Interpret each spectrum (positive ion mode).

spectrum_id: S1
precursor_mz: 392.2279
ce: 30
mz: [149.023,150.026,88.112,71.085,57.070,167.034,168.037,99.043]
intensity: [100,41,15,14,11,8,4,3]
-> Ion formula probably C18H34NO8+. This spectrum alone may not be enough to confirm it. The spectrum may be mixed. RT = 1143 s.
Annotated peaks: m/z 167.034 C8H7O4+ | m/z 149.023 C8H5O3+ | m/z 71.085 C5H11+ | m/z 57.070 C4H9+

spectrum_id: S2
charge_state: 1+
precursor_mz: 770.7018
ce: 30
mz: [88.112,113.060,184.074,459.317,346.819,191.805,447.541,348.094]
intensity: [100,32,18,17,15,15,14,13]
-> Low-mass fragments fit 113.060 C6H9O2+, 88.112 C5H14N+. No confident formula. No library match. RT = 1144 s

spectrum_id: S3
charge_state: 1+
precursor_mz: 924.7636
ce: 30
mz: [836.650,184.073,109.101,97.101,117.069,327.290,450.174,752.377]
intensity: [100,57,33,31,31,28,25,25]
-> Low-mass fragments fit 109.101 C8H13+, 97.101 C7H13+. No confident formula. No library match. RT = 1144 s

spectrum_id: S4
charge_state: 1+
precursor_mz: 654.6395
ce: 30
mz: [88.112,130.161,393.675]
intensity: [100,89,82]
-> Ion formula probably C41H84NO4+. RT = 1145 s

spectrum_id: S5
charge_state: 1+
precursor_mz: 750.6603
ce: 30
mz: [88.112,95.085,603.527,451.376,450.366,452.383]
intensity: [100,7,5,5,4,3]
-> Ion formula probably C46H88NO6+. Class: Glycerolipids. RT = 1145 s.
Annotated peaks: m/z 95.085 C7H11+

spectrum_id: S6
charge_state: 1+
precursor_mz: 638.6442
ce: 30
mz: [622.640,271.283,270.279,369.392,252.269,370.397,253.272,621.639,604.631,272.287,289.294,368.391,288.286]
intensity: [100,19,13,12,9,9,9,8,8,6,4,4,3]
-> Ion formula probably C41H84NO3+. Some main peaks are unassigned, so the spectrum may be mixed. RT = 1145 s

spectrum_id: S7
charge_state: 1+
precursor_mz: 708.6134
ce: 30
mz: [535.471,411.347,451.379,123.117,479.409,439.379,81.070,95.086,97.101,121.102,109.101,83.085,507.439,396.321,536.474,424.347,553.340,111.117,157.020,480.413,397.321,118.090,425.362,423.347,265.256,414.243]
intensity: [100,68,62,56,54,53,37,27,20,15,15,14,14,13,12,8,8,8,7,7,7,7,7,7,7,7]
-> Likely formula C43H78O6 ([M+NH4]+, ion C43H82NO6+). Class: Glycerolipids. RT = 1146 s.
Annotated peaks: m/z 535.471 C34H63O4+ | m/z 507.439 C32H59O4+ | m/z 479.409 C30H55O4+ | m/z 425.362 C26H49O4+ | m/z 423.347 C26H47O4+ | m/z 411.347 C25H47O4+ | m/z 123.117 C9H15+ | m/z 121.102 C9H13+ | m/z 111.117 C8H15+ | m/z 109.101 C8H13+ | m/z 97.101 C7H13+ | m/z 95.086 C7H11+ | m/z 83.085 C6H11+ | m/z 81.070 C6H9+

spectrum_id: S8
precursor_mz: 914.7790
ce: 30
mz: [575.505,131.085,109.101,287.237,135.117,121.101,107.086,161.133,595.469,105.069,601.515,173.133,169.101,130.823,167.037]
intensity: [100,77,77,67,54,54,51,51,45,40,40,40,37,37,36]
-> Ion formula probably C57H104NO7+. This scan alone may not settle the call. RT = 1146 s.
Annotated peaks: m/z 287.237 C20H31O+ | m/z 169.101 C13H13+ | m/z 161.133 C12H17+ | m/z 135.117 C10H15+ | m/z 131.085 C10H11+ | m/z 121.101 C9H13+ | m/z 109.101 C8H13+ | m/z 107.086 C8H11+ | m/z 105.069 C8H9+

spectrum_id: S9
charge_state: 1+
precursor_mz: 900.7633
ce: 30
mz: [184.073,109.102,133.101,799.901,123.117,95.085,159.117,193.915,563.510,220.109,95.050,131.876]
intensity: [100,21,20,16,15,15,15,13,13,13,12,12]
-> Low-mass fragments fit 159.117 C12H15+, 133.101 C10H13+, 123.117 C9H15+, 95.085 C7H11+. No confident formula. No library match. RT = 1146 s

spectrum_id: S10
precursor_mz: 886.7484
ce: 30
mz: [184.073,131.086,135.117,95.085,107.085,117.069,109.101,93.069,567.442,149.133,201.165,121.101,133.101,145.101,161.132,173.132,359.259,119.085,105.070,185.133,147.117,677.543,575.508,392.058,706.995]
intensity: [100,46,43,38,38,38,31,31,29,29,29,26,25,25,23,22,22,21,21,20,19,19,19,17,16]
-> Low-mass fragments fit 173.132 C13H17+, 161.132 C12H17+, 147.117 C11H15+, 145.101 C11H13+, 135.117 C10H15+, 133.101 C10H13+, 131.086 C10H11+, 121.101 C9H13+, 119.085 C9H11+, 117.069 C9H9+, 109.101 C8H13+, 107.085 C8H11+, 95.085 C7H11+, 93.069 C7H9+. No confident formula. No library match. The spectrum may be mixed. RT = 1146 s

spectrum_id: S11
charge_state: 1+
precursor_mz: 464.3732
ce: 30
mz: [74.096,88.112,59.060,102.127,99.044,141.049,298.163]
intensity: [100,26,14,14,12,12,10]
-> Ion formula probably C28H50NO4+. The spectrum may be mixed. RT = 1146 s.
Annotated peaks: m/z 102.127 C6H16N+ | m/z 99.044 C5H7O2+ | m/z 88.112 C5H14N+ | m/z 74.096 C4H12N+

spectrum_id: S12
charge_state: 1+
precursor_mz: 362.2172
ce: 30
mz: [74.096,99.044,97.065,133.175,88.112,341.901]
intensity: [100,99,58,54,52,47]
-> Ion formula probably C17H32NO7+. RT = 1147 s.
Annotated peaks: m/z 99.044 C5H7O2+ | m/z 97.065 C6H9O+

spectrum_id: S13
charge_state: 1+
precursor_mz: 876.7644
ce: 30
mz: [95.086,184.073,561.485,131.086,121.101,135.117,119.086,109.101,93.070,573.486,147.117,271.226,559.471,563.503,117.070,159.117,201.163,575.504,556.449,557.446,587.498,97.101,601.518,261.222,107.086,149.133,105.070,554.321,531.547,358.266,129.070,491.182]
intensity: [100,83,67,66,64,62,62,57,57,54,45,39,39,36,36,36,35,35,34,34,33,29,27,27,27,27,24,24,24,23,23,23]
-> Low-mass fragments fit 159.117 C12H15+, 147.117 C11H15+, 129.070 C10H9+, 117.070 C9H9+, 109.101 C8H13+, 97.101 C7H13+, 95.086 C7H11+, 93.070 C7H9+. No confident formula. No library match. RT = 1147 s

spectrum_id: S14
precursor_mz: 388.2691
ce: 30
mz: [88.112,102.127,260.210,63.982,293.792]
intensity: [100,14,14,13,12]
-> Ion formula probably C20H38NO6+. RT = 1147 s.
Annotated peaks: m/z 102.127 C6H16N+ | m/z 88.112 C5H14N+

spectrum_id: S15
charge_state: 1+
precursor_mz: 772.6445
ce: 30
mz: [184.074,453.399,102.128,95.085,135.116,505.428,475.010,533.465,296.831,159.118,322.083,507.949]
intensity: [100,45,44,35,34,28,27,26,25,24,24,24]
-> Low-mass fragments fit 135.116 C10H15+, 102.128 C6H16N+, 95.085 C7H11+. No confident formula. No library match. RT = 1147 s

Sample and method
Source: Caenorhabditis elegans
Instrument: Thermo Orbitrap ID-X Tribrid
Study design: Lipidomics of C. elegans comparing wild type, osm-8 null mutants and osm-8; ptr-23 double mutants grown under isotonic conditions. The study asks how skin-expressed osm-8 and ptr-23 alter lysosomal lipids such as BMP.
Genotype: wild type
Method: positive mode lipidomics, C18
Material: whole worms (day 1 adults)
Time: day 1 adult
Medium: NGM plates with OP50, 51 mM NaCl
Title: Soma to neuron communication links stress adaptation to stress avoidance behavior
